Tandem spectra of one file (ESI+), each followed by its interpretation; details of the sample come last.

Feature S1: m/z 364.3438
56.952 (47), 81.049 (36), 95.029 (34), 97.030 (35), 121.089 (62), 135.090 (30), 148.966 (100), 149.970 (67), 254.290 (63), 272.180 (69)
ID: No confident formula. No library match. Retention 18.3 min.

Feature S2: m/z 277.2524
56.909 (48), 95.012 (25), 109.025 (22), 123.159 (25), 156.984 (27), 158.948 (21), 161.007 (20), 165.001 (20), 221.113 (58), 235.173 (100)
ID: The ion is C19H33O+. A better scan would help confirm this. Some main peaks are unassigned, so the spectrum may be mixed. Retention 18.3 min.

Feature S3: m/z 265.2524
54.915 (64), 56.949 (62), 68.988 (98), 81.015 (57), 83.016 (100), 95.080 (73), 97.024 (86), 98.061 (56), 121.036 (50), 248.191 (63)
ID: Ion formula probably C18H33O+. Possibly formed in the source. Some main peaks are unassigned, so the spectrum may be mixed. Retention 18.3 min.

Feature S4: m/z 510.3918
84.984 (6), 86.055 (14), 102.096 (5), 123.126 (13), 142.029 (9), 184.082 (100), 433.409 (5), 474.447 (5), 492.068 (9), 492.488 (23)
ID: The ion is C26H57NO6P+. A better scan would help confirm this. Retention 18.3 min.

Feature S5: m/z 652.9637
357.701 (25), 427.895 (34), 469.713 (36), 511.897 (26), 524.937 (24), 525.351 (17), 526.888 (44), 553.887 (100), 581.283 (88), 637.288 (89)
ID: Reads as inorganic or metal-containing ion. Retention 18.3 min.

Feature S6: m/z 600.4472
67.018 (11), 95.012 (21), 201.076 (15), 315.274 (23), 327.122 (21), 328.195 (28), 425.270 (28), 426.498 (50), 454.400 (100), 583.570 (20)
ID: No confident formula. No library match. Retention 18.3 min.

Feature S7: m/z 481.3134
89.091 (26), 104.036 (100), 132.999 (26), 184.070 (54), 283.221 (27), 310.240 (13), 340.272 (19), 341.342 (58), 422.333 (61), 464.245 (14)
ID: No confident formula. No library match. Retention 18.3 min.

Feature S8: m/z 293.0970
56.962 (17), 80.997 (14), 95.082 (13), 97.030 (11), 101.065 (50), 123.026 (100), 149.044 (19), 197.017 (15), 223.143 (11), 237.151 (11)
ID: No confident formula. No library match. Retention 18.3 min.

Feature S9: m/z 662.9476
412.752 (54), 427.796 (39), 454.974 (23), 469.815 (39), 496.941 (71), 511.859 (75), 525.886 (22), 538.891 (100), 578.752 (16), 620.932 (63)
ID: Reads as inorganic or metal-containing ion. Retention 18.3 min.

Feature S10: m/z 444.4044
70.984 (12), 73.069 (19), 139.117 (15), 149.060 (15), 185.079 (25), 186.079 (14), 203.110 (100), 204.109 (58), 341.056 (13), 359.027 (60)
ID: Ion formula probably C26H54NO4+. Some main peaks are unassigned, so the spectrum may be mixed. Retention 18.3 min.

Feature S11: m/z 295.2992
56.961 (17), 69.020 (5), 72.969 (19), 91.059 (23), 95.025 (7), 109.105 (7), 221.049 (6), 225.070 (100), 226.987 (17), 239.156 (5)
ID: The ion is C20H39O+. A better scan would help confirm this. Some main peaks are unassigned, so the spectrum may be mixed. Retention 18.3 min.

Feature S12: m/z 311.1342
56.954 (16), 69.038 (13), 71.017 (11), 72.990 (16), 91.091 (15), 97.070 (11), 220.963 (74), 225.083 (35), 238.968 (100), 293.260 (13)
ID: Reads as siloxane background ion. A better scan would help confirm this. Retention 18.3 min.

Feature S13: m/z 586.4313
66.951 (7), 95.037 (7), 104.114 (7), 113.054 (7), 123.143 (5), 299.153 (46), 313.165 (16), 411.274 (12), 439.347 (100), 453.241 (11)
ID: Ion formula probably C32H60NO8+. A better scan would help confirm this. Retention 18.3 min.

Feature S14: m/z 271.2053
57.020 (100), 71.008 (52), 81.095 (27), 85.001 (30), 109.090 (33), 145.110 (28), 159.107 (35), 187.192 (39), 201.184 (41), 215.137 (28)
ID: No confident formula. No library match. Retention 18.3 min.

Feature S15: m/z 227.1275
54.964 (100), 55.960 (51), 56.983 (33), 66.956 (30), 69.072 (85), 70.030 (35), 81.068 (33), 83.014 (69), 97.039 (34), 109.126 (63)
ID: The ion is C12H19O4+. A better scan would help confirm this. Some main peaks are unassigned, so the spectrum may be mixed. Retention 18.3 min.

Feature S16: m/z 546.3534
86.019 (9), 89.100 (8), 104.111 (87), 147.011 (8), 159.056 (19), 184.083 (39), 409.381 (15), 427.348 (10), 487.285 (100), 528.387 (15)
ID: Ion formula probably C26H54NNaO7P+. Some main peaks are unassigned, so the spectrum may be mixed. Retention 18.3 min.

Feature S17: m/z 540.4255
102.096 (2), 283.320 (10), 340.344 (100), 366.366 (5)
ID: The ion is C31H58NO6+. A better scan would help confirm this. Retention 18.3 min.

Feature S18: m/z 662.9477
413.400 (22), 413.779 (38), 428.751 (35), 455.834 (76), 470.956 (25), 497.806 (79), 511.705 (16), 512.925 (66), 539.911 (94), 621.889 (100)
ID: Reads as inorganic or metal-containing ion. Retention 18.3 min.

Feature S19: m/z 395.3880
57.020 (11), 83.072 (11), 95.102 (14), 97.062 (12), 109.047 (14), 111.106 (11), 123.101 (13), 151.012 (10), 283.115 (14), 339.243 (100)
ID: The ion is C26H51O2+. A better scan would help confirm this. Some main peaks are unassigned, so the spectrum may be mixed. Retention 18.3 min.

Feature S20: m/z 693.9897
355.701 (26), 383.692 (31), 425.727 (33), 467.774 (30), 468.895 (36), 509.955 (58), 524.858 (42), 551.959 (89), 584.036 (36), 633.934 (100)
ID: Reads as inorganic or metal-containing ion. Retention 18.3 min.

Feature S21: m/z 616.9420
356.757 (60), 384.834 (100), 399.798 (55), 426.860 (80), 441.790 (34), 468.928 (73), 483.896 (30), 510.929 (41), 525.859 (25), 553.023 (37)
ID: Reads as inorganic or metal-containing ion. Retention 18.3 min.

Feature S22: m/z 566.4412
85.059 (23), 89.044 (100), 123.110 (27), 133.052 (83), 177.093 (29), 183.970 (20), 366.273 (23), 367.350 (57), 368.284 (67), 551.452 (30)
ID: Ion formula probably C33H60NO6+. A better scan would help confirm this. Some main peaks are unassigned, so the spectrum may be mixed. Retention 18.3 min.

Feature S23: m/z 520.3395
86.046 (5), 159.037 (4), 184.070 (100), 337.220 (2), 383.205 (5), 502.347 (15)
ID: Ion formula probably C26H51NO7P+. Retention 18.3 min.

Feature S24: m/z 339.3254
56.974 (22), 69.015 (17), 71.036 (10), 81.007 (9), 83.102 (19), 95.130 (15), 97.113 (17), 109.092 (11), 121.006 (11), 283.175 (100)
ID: The ion is C22H43O2+. A better scan would help confirm this. Some main peaks are unassigned, so the spectrum may be mixed. Retention 18.3 min.

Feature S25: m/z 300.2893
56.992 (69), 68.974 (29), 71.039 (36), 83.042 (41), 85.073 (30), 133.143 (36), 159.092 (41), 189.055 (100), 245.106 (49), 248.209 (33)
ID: Ion formula probably C18H38NO2+. Some main peaks are unassigned, so the spectrum may be mixed. Retention 18.3 min.

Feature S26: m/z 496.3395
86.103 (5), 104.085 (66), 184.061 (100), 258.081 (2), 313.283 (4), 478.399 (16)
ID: The ion is C24H51NO7P+. A better scan would help confirm this. Retention 18.3 min.

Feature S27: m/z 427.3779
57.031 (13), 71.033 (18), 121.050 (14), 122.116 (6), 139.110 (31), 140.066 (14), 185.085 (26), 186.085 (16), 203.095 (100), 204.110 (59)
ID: The ion is C26H51O4+. A better scan would help confirm this. Some main peaks are unassigned, so the spectrum may be mixed. Retention 18.3 min.

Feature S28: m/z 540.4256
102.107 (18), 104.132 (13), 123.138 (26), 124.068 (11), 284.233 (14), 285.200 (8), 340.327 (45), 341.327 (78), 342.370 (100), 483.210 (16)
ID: Ion formula probably C31H58NO6+. Retention 18.3 min.

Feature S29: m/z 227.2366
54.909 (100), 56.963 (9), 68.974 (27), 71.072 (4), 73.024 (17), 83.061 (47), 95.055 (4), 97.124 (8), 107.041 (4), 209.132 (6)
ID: The ion is C15H31O+. A better scan would help confirm this. Some main peaks are unassigned, so the spectrum may be mixed. Retention 18.3 min.

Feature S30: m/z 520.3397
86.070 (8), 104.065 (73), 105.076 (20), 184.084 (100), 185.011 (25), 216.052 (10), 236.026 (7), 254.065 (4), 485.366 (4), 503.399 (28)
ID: Ion formula probably C26H51NO7P+. A better scan would help confirm this. Some main peaks are unassigned, so the spectrum may be mixed. Retention 18.3 min.

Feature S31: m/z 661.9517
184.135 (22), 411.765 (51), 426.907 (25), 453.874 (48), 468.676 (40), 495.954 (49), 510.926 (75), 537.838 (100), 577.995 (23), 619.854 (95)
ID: Reads as inorganic or metal-containing ion. Retention 18.3 min.

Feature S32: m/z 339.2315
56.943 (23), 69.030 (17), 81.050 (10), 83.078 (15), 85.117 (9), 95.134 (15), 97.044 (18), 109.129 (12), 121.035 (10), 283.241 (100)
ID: Ion formula probably C23H31O2+. Retention 18.3 min.

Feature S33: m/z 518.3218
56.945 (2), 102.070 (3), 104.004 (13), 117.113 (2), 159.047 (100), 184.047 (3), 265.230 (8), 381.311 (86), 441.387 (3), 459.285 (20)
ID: Ion formula probably C24H50NNaO7P+. A better scan would help confirm this. Retention 18.3 min.

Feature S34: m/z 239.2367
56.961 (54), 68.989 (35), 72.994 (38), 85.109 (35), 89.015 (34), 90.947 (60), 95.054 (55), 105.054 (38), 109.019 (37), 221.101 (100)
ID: Ion formula probably C16H31O+. A better scan would help confirm this. Some main peaks are unassigned, so the spectrum may be mixed. Retention 18.3 min.

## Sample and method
Organism: Homo sapiens
Acquired on: Orbitrap Eclipse
Sample: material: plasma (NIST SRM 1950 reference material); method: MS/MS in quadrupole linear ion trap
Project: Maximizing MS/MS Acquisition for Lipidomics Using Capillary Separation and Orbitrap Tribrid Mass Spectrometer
